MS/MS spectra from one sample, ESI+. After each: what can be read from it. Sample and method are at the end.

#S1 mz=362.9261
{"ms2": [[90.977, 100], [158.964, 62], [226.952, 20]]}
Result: Likely salt cluster ion: C5H5O10Na6+. Confidence 0.94. Eluted at 414 s.

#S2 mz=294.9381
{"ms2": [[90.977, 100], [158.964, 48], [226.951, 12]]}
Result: Likely inorganic or metal-containing ion. Confidence 0.80. Eluted at 421 s.

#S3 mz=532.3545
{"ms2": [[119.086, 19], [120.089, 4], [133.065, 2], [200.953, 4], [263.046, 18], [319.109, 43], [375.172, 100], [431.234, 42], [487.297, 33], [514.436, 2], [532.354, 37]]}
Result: Tentative composition C31H48NO6+. What was isolated is the M+2 isotope of that ion. Eluted at 392 s.

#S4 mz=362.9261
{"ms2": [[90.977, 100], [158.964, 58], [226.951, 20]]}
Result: Likely inorganic or metal-containing ion. Confidence 0.80. Eluted at 420 s.

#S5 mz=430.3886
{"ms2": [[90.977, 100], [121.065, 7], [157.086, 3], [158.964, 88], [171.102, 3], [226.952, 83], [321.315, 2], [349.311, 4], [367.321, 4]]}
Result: Ion formula C25H52NO4+; adduct and structure open. This scan alone may not settle the call. Some main peaks are unassigned, so the spectrum may be mixed. Eluted at 417 s.

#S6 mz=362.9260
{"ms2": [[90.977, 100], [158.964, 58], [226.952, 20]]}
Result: Likely inorganic or metal-containing ion. Confidence 0.80. Eluted at 401 s.

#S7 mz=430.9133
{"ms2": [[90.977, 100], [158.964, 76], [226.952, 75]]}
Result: Likely salt cluster ion: C6H6O12Na7+. Confidence 0.84. Eluted at 419 s.

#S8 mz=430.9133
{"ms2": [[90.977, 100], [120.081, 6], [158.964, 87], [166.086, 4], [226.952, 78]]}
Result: Likely salt cluster ion: C6H6O12Na7+. Confidence 0.84. Eluted at 404 s.

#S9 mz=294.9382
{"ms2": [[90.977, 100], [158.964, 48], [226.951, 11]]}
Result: Likely inorganic or metal-containing ion. Confidence 0.80. Eluted at 397 s.

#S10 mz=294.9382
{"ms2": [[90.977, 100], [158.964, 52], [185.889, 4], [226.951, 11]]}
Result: Likely inorganic or metal-containing ion. Confidence 0.80. Eluted at 429 s.

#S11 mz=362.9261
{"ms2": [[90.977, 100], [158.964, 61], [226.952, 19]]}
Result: Likely inorganic or metal-containing ion. Confidence 0.80. Eluted at 394 s.

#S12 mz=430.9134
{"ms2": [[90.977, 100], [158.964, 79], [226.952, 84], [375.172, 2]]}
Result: Likely salt cluster ion: C6H6O12Na7+. Confidence 0.84. Eluted at 398 s.

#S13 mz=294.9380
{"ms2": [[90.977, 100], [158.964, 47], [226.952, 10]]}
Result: Likely inorganic or metal-containing ion. Confidence 0.80. Eluted at 403 s.

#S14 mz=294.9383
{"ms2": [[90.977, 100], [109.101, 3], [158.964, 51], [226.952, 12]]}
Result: Likely inorganic or metal-containing ion. Confidence 0.80. Eluted at 391 s.

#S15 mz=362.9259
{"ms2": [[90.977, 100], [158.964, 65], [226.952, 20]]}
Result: Likely inorganic or metal-containing ion. Confidence 0.80. Eluted at 408 s.

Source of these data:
Organism or sample type: Homo sapiens
Acquired on: Q Exactive
Sample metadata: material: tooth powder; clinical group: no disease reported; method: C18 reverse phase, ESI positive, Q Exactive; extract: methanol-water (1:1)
Study: phase2 1000 teeth
